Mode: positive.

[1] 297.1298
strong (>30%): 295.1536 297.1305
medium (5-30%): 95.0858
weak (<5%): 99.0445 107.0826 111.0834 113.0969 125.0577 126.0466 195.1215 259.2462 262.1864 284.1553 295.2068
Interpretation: Ion formula C13H22NaO6+; adduct and structure open. This scan alone may not settle the call. Retention time: 4.3 min.

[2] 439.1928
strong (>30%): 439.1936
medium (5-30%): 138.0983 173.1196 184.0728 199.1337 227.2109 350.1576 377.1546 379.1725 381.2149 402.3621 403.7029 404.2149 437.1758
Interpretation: Best ion formula, uncertain: C20H32NaO9+. This scan alone may not settle the call. Retention time: 4.3 min.

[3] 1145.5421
strong (>30%): 189.0761 [C8H13O5+] 457.3315 [C29H45O4+]
medium (5-30%): 85.0279 [C4H5O2+] 111.0430 [C6H7O2+] 133.0882 171.0663 257.1024 [C12H17O6+] 279.1069 [C11H19O8+] 317.1315 [C25H17+] 335.1317 [C14H23O9+] 393.3174 467.1707 [C26H27O8+] 659.3481 [C29H55O16+] 661.3697 [C40H53O8+]
Interpretation: [M+H]+ of C55H84O25; a weak lead is CC(=O)OC1C(C)OC(OC(=O)C23CCC(C)(C)CC2C2=CCC4C5(C)CC(O)C(OC6OC(C(=O)O)C(O)C(O)C6O)C(C)(C(=O)O)C5CCC4(C)C2(C)CC3)C(OC2OC(C)C(O)C(O)C2O)C1OC1OCC(O)(CO)C1O or something close to it. Retention time: 4.3 min.
Ranked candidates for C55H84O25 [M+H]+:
  CC(=O)OC1C(C)OC(OC(=O)C23CCC(C)(C)CC2C2=CCC4C5(C)CC(O)C(OC6OC(C(=O)O)C(O)C(O)C6O)C(C)(C(=O)O)C5CCC4(C)C2(C)CC3)C(OC2OC(C)C(O)C(O)C2O)C1OC1OCC(O)(CO)C1O: 0.22
  something else: 0.78

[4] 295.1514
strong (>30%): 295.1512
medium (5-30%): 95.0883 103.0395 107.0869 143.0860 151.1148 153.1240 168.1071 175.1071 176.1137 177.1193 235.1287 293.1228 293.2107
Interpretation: Best ion formula, uncertain: C14H24NaO5+. This scan alone may not settle the call. Retention time: 4.3 min.

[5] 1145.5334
strong (>30%): 189.0752 [C8H13O5+] 457.3289 [C29H45O4+]
medium (5-30%): 111.0455 171.0632 190.0744 203.1784 [C15H23+] 204.1530 317.1236 [C14H21O8+] 321.1183 [C13H21O9+] 335.1349 [C14H23O9+] 458.3504 467.1762 512.1625 [C34H24O5+•] 825.4095 [C38H65O19+]
Interpretation: [M+H]+ of C55H84O25; probably CC(=O)OC1C(C)OC(OC(=O)C23CCC(C)(C)CC2C2=CCC4C5(C)CC(O)C(OC6OC(C(=O)O)C(O)C(O)C6O)C(C)(C(=O)O)C5CCC4(C)C2(C)CC3)C(OC2OC(C)C(O)C(O)C2O)C1OC1OCC(O)(CO)C1O or a near isomer. Likely class: Prenol lipids. Retention time: 4.4 min.
Ranked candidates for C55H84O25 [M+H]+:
  CC(=O)OC1C(C)OC(OC(=O)C23CCC(C)(C)CC2C2=CCC4C5(C)CC(O)C(OC6OC(C(=O)O)C(O)C(O)C6O)C(C)(C(=O)O)C5CCC4(C)C2(C)CC3)C(OC2OC(C)C(O)C(O)C2O)C1OC1OCC(O)(CO)C1O: 0.43
  something else: 0.57

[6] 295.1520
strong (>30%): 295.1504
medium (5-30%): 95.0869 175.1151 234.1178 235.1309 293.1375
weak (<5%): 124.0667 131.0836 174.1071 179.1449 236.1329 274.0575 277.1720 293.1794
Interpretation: Ion formula C14H24NaO5+; adduct and structure open. This scan alone may not settle the call. Retention time: 4.4 min.

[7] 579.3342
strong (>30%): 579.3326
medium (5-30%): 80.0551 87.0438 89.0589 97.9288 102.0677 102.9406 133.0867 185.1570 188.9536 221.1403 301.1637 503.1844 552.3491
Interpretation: Ion formula C26H52NaO12+; adduct and structure open. Another ion of the same compound would help confirm this. Retention time: 4.4 min.

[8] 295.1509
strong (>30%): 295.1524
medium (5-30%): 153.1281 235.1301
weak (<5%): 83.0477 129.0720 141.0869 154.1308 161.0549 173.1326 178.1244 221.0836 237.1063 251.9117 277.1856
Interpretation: Best ion formula, uncertain: C14H24NaO5+. This scan alone may not settle the call. Retention time: 4.4 min.

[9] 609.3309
strong (>30%): 331.1651 [C18H23N2O4+] 484.2440 [C26H34N3O6+] 609.3290 [precursor]
medium (5-30%): 126.0865 133.0843 155.1042 174.8457 221.0778 [C10H11N3O3+•] 250.8289 271.1435 [C16H19N2O2+] 317.1522 [C22H21O2+] 481.1025 485.2463 606.9891
Interpretation: Best ion formula, uncertain: C33H45N4O7+. This scan alone may not settle the call. Retention time: 4.4 min.

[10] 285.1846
strong (>30%): 121.0649 [C8H9O+] 285.1850 [precursor]
medium (5-30%): 122.0695 135.0810 [C9H11O+] 147.1155 151.1105 [C10H15O+] 171.0797 [C12H11O+] 267.1762
weak (<5%): 105.0683 145.1008 147.0789 152.1139 173.0923 177.1283
Interpretation: [M+H]+ of C19H24O2; a weak lead is Androsta-1,4-Dien-3,17-Dione, CC12C=CC(=O)C=C1CCC1C2CCC2(C)C(=O)CCC12 or something close to it. This scan alone may not settle the call. Retention time: 4.4 min.
Ranked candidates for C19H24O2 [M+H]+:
  Androsta-1,4-Dien-3,17-Dione, CC12C=CC(=O)C=C1CCC1C2CCC2(C)C(=O)CCC12: 0.39
  CC12CCC3C(CCC4=CC(=O)C=CC43C)C1CC(=O)C2: 0.13
  CC12CCCC1C1CCC3=CC(=O)C=CC3(C)C1C(=O)C2 (in silico): 0.03
  something else: 0.45

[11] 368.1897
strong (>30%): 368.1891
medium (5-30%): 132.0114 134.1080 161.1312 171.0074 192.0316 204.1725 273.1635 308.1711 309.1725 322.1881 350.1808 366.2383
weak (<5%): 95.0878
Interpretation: Best ion formula, uncertain: C19H30NO4S+. This scan alone may not settle the call. Retention time: 4.4 min.

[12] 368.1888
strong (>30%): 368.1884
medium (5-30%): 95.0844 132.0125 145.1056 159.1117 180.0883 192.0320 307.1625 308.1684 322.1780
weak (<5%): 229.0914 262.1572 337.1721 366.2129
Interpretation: Best ion formula, uncertain: C19H30NO4S+. This scan alone may not settle the call. Retention time: 4.4 min.

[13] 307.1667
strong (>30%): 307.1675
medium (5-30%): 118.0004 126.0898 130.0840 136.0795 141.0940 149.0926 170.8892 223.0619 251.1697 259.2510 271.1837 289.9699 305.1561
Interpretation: Ion formula C19H24NaO2+; adduct and structure open. Another ion of the same compound would help confirm this. Retention time: 4.4 min.

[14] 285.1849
strong (>30%): 121.0643 [C8H9O+] 285.1851 [precursor]
medium (5-30%): 122.0676 133.1005 [C10H13+] 135.0802 [C9H11O+] 147.1164 [C11H15+] 151.1116 [C10H15O+] 173.0952 [C12H13O+] 267.1745 [C19H23O+ (loss of H2O)]
weak (<5%): 145.1003 147.0812 148.1207 159.1174 [C12H15+] 268.1770
Interpretation: [M+H]+ of C19H24O2, probably Androsta-1,4-Dien-3,17-Dione, CC12C=CC(=O)C=C1CCC1C2CCC2(C)C(=O)CCC12. Likely class: Steroids and steroid derivatives. Retention time: 4.5 min.
Ranked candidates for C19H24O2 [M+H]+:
  Androsta-1,4-Dien-3,17-Dione, CC12C=CC(=O)C=C1CCC1C2CCC2(C)C(=O)CCC12: 0.76
  CC12CCC3C(CCC4=CC(=O)C=CC43C)C1CC(=O)C2: 0.10
  something else: 0.14

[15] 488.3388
strong (>30%): 271.2039 [C19H27O+] 428.3138 [C27H42NO3+ (loss of C2H4O2)] 429.3191 488.3363 [precursor]
medium (5-30%): 121.0606 161.1327 [C12H17+] 166.0909 272.2135 [C19H28O+•] 381.2846 [C22H39NO4+•] 410.3006 [C24H42O5+•] 430.3299 [C27H44NO3+ (loss of C2H2O2)] 470.3102 471.3401 486.3183
Interpretation: Ion formula C29H46NO5+; adduct and structure open. This scan alone may not settle the call. Retention time: 4.5 min.

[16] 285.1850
strong (>30%): 121.0648 [C8H9O+] 285.1847 [precursor]
medium (5-30%): 122.0681 133.1008 [C10H13+] 147.0816 147.1169 [C11H15+] 151.1114 [C10H15O+] 173.0949 [C12H13O+] 267.1740 [C19H23O+ (loss of H2O)]
weak (<5%): 135.0785 148.1198 159.1159 [C12H15+] 171.0821 268.1778
Interpretation: [M+H]+ of C19H24O2, probably Androsta-1,4-Dien-3,17-Dione, CC12C=CC(=O)C=C1CCC1C2CCC2(C)C(=O)CCC12. Likely class: Steroids and steroid derivatives. Retention time: 4.5 min.
Ranked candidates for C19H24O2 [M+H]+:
  Androsta-1,4-Dien-3,17-Dione, CC12C=CC(=O)C=C1CCC1C2CCC2(C)C(=O)CCC12: 0.76
  CC12CCC3C(CCC4=CC(=O)C=CC43C)C1CC(=O)C2: 0.10
  something else: 0.14

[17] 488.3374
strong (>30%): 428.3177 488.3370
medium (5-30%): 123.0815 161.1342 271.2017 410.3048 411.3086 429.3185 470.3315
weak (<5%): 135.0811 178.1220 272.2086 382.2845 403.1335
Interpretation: Ion formula C29H46NO5+; adduct and structure open. This scan alone may not settle the call. Retention time: 4.5 min.

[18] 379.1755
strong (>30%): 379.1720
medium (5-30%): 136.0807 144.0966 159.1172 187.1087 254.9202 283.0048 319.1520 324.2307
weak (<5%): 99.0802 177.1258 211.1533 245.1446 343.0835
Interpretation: Best ion formula, uncertain: C20H27O7+. Retention time: 4.6 min.

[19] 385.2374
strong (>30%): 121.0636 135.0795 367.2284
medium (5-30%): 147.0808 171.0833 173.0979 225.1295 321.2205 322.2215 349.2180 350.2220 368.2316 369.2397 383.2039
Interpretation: Ion formula C24H33O4+; adduct and structure open. Retention time: 4.6 min.

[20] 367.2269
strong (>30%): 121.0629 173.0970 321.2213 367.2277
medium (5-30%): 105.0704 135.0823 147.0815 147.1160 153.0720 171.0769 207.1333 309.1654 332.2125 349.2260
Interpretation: Best ion formula, uncertain: C24H31O3+. Retention time: 4.6 min.

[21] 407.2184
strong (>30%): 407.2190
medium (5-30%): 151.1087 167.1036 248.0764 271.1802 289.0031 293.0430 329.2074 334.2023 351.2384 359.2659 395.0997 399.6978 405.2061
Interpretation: Best ion formula, uncertain: C24H32NaO4+. This scan alone may not settle the call. Retention time: 4.6 min.

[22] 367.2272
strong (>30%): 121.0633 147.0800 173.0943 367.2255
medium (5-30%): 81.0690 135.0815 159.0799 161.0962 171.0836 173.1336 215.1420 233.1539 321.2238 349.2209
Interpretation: Ion C24H31O3+, likely [M+H]+ of C24H30O3; structure open. Retention time: 4.6 min.

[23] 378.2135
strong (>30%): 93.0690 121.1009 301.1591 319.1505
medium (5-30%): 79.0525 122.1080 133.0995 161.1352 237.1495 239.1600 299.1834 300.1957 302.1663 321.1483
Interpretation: Ion formula C17H32NO8+; adduct and structure open. This scan alone may not settle the call. Retention time: 4.6 min.

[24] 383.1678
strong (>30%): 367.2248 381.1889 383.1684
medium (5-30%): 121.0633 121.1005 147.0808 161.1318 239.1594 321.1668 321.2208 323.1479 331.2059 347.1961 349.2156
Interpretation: Best ion formula, uncertain: C17H28NaO8+. Retention time: 4.7 min.

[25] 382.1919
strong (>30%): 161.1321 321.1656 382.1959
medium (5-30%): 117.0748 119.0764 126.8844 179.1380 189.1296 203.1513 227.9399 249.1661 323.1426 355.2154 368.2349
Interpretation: Best ion formula, uncertain: C18H30NaO7+. The selected precursor is its M+1 isotope peak. Retention time: 4.7 min.

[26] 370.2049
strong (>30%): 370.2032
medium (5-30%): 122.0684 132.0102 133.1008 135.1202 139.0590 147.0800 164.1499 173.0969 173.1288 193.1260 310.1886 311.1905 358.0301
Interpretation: Best ion formula, uncertain: C19H32NO4S+. This scan alone may not settle the call. Retention time: 4.7 min.

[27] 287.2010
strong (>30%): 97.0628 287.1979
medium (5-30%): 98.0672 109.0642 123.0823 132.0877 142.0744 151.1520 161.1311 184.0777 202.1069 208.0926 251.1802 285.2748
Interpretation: Ion formula C19H27O2+; adduct and structure open. Retention time: 4.7 min.

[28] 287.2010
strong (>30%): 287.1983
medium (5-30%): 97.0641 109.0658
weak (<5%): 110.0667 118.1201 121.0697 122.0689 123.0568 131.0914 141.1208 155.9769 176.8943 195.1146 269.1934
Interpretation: [M+H]+ of C19H26O2; a weak lead is 4-Androstene-3,17-dione, CC12CCC3C(CCC4=CC(=O)CCC43C)C1CCC2=O or something close to it. Retention time: 4.8 min.

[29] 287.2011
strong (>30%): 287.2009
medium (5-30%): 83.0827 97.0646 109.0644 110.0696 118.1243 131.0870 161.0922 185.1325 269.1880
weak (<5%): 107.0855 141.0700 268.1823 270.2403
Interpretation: [M+H]+ of C19H26O2; a weak lead is 4-Androstene-3,17-dione, CC12CCC3C(CCC4=CC(=O)CCC43C)C1CCC2=O or something close to it. Retention time: 4.8 min.

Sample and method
Organism or sample type: Homo sapiens
Instrument: maXis impact HD
Material: stool (fecal swab)
Method: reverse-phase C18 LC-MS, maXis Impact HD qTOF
Extract: 90% ethanol-water
Project: American Gut Phase 1 - Metabolomics
Accession: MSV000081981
